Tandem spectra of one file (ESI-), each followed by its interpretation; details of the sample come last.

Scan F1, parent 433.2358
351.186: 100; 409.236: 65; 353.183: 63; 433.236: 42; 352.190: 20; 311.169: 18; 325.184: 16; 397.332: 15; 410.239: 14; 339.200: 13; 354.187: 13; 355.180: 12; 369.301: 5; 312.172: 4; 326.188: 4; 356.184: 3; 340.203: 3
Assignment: The ion is C21H38O7P-. This scan alone may not settle the call. Much of the strong signal is not assigned to this ion.

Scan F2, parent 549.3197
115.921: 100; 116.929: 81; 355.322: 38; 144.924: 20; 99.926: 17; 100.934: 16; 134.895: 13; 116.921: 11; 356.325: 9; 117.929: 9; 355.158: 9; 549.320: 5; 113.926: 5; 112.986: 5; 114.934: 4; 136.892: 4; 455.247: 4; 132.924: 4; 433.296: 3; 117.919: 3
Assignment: The ion is C27H50O9P-. This scan alone may not settle the call. Much of the strong signal is not assigned to this ion.

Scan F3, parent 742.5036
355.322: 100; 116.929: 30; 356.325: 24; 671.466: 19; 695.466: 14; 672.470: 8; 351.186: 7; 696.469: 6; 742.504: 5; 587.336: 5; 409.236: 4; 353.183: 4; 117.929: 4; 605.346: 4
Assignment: C40H73NO9P-; most likely C40H74NO9P as [M-H]-. No structure assigned. Likely class: Glycerophospholipids. This scan alone may not settle the call.
Candidates for C40H74NO9P [M-H]-, with the chance of each: 11% CCCCCC=CCC=CCCCCCCCC(=O)OC(COC(=O)CCCCCCCCCCCCCCC)COP(=O)(O)OCCNC=O (in silico); 89% other
Annotated peaks: 742.504: C40H73NO9P- precursor; 695.466: C39H68O8P- (loss of CH5NO); 671.466: C37H68O8P- (loss of C3H5NO); 587.336: C30H52O9P-; 409.236: C19H38O7P-; 355.322: C22H43O3-

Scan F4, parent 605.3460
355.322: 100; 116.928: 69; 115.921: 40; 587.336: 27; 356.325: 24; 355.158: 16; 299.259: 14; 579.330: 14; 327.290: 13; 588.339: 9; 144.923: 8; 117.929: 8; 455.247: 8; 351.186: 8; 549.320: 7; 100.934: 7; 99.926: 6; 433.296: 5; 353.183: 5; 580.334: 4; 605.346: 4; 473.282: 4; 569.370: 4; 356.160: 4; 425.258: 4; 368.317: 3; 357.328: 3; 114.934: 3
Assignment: A weak lead: PA 27:2;O2, C30H55O10P, [M-H]-. This scan alone may not settle the call.
Annotated peaks: 605.346: C30H54O10P- precursor; 587.336: C30H52O9P- (loss of H2O); 579.330: C28H52O10P- (loss of C2H2); 549.320: C27H50O9P- (loss of C3H4O); 473.282: C28H42O4P-; 433.296: C26H41O5-; 355.322: C22H43O3-; 327.290: C20H39O3-; 299.259: C18H35O3-

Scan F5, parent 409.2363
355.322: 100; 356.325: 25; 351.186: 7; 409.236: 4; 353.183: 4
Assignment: The ion is C19H38O7P-. This scan alone may not settle the call. Much of the strong signal is not assigned to this ion.

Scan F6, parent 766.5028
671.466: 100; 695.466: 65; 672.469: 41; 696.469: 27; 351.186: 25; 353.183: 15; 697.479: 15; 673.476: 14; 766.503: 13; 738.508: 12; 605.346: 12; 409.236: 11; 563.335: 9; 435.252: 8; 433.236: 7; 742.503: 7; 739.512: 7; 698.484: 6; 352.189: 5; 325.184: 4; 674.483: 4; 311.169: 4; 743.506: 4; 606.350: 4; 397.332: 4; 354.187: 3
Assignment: C42H73NO9P-; most likely C42H74NO9P as [M-H]-. No structure assigned. Likely class: Glycerophospholipids. This scan alone may not settle the call.
Candidates for C42H74NO9P [M-H]-, with the chance of each: 11% CCCCCC=CCC=CCCCCCCCC(=O)OCC(COP(=O)(O)OCCNC=O)OC(=O)CCCCCCCC=CCC=CCCCCC (in silico); 89% other
Annotated peaks: 766.503: C42H73NO9P- precursor; 738.508: C41H73NO8P- (loss of CO); 695.466: C39H68O8P- (loss of C3H5NO); 671.466: C37H68O8P- (loss of C5H5NO); 563.335: C28H52O9P-; 435.252: C21H40O7P-; 433.236: C21H38O7P-; 409.236: C19H38O7P-

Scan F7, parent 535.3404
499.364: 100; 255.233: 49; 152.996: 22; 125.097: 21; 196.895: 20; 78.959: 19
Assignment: Best ion formula, uncertain: C28H52ClO7-.
Annotated peaks: 499.364: C28H51O7- (loss of HCl); 255.233: C16H31O2-; 152.996: C4H6ClO4-; 125.097: C8H13O-; 78.959: CClO2-

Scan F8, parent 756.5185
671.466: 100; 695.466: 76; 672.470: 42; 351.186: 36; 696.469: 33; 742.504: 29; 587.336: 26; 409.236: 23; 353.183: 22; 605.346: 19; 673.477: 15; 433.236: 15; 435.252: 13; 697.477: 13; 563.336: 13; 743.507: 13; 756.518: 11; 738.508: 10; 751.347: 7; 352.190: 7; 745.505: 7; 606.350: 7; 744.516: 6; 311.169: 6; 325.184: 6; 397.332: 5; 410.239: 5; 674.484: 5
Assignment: Best ion formula, uncertain: C41H75NO9P-. Another ion of the same compound would help confirm this.
Annotated peaks: 756.518: C41H75NO9P- precursor; 742.504: C40H73NO9P- (loss of CH2); 738.508: C41H73NO8P- (loss of H2O); 695.466: C39H68O8P- (loss of C2H7NO); 671.466: C37H68O8P- (loss of C4H7NO); 587.336: C30H52O9P-; 563.336: C28H52O9P-; 435.252: C21H40O7P-; 433.236: C21H38O7P-; 409.236: C19H38O7P-; 397.332: C24H45O4-

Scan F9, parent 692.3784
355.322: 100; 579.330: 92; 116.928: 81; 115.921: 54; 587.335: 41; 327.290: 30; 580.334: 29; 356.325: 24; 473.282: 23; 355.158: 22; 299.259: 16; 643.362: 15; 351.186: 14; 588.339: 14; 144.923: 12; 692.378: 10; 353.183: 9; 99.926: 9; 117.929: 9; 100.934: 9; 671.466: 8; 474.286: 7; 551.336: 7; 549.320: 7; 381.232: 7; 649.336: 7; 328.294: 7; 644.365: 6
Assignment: Likely the lipid PS 27:2;O2 (C33H60NO12P, [M-H]-).
Annotated peaks: 692.378: C33H59NO12P- precursor; 649.336: C31H54O12P- (loss of C2H5N); 587.335: C30H52O9P-; 579.330: C28H52O10P-; 551.336: C27H52O9P-; 549.320: C27H50O9P-; 355.322: C22H43O3-; 355.158: C24H21NO2-•; 327.290: C20H39O3-; 299.259: C18H35O3-

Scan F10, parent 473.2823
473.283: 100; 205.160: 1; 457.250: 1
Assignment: C28H42O4P-; most likely C28H43O4P as [M-H]-. No structure assigned. This scan alone may not settle the call.
Candidates for C28H43O4P [M-H]-, with the chance of each: 30% CC(C)(C)CC(C)(C)c1ccc(OP(=O)(O)Oc2ccc(C(C)(C)CC(C)(C)C)cc2)cc1; 10% bis(2,3-dibutylphenyl) hydrogen phosphate, CCCCc1cccc(OP(=O)(O)Oc2cccc(CCCC)c2CCCC)c1CCCC; 8% bis(4-octylphenyl) hydrogen phosphate, CCCCCCCCc1ccc(OP(=O)(O)Oc2ccc(CCCCCCCC)cc2)cc1; 3% bis(2,6-dibutylphenyl) hydrogen phosphate, CCCCc1cccc(CCCC)c1OP(=O)(O)Oc1c(CCCC)cccc1CCCC; 3% bis(3,5-dibutylphenyl) hydrogen phosphate, CCCCc1cc(CCCC)cc(OP(=O)(O)Oc2cc(CCCC)cc(CCCC)c2)c1; 46% other
Annotated peaks: 473.283: C28H42O4P- precursor; 205.160: C14H21O-

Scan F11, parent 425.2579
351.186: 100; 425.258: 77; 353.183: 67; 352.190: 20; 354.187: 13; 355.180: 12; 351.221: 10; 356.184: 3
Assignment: The ion is C20H41O7S-. This scan alone may not settle the call.

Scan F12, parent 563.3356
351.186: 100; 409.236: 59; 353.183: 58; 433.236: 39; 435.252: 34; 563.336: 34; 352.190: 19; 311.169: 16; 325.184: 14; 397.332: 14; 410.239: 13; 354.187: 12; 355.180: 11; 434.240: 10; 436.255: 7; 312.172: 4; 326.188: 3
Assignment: The ion is C28H52O9P-. This scan alone may not settle the call.

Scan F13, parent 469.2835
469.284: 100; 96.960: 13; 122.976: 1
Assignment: [M-H]- of C22H46O8S; a weak lead is CCCCCCCCCCCCCCOCCOCCOCCOCCOS(=O)(=O)O or something close to it. Likely class: Organic sulfuric acids and derivatives.
Candidates for C22H46O8S [M-H]-, with the chance of each: 51% CCCCCCCCCCCCCCOCCOCCOCCOCCOS(=O)(=O)O; 49% other
Annotated peaks: 469.284: C22H45O8S- precursor; 122.976: C2H3O4S-; 96.960: HO4S-

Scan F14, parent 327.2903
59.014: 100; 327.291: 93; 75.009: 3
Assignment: The ion is C20H39O3-.
Annotated peaks: 327.291: C20H39O3- precursor; 59.014: C2H3O2-

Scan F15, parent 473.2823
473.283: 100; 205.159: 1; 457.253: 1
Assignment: C28H42O4P-; most likely C28H43O4P as [M-H]-. No structure assigned. This scan alone may not settle the call.
Candidates for C28H43O4P [M-H]-, with the chance of each: 30% CC(C)(C)CC(C)(C)c1ccc(OP(=O)(O)Oc2ccc(C(C)(C)CC(C)(C)C)cc2)cc1; 10% bis(2,3-dibutylphenyl) hydrogen phosphate, CCCCc1cccc(OP(=O)(O)Oc2cccc(CCCC)c2CCCC)c1CCCC; 8% bis(4-octylphenyl) hydrogen phosphate, CCCCCCCCc1ccc(OP(=O)(O)Oc2ccc(CCCCCCCC)cc2)cc1; 3% bis(2,6-dibutylphenyl) hydrogen phosphate, CCCCc1cccc(CCCC)c1OP(=O)(O)Oc1c(CCCC)cccc1CCCC; 3% bis(3,5-dibutylphenyl) hydrogen phosphate, CCCCc1cc(CCCC)cc(OP(=O)(O)Oc2cc(CCCC)cc(CCCC)c2)c1; 46% other
Annotated peaks: 473.283: C28H42O4P- precursor; 457.253: C27H38O4P- (loss of CH4); 205.159: C14H21O-

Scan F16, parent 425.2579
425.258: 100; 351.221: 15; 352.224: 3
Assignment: The ion is C20H41O7S-. Likely class: Organic sulfuric acids and derivatives. This scan alone may not settle the call.
Annotated peaks: 425.258: C20H41O7S- precursor; 351.221: C17H35O5S- (loss of C3H6O2)

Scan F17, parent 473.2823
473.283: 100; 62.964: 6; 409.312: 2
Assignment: Best ion formula, uncertain: C28H42O4P-.

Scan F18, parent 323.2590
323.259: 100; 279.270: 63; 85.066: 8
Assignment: C20H35O3-; most likely C20H36O3 as [M-H]-. No structure assigned.
Annotated peaks: 323.259: C20H35O3- precursor; 279.270: C19H35O- (loss of CO2); 85.066: C5H9O-

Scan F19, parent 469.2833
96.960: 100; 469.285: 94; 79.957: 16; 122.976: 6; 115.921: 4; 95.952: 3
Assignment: [M-H]- of C22H46O8S; a weak lead is CCCCCCCCCCCCCCOCCOCCOCCOCCOS(=O)(=O)O or something close to it. Likely class: Organic sulfuric acids and derivatives.
Candidates for C22H46O8S [M-H]-, with the chance of each: 51% CCCCCCCCCCCCCCOCCOCCOCCOCCOS(=O)(=O)O; 49% other
Annotated peaks: 469.285: C22H45O8S- precursor; 122.976: C2H3O4S-; 96.960: HO4S-
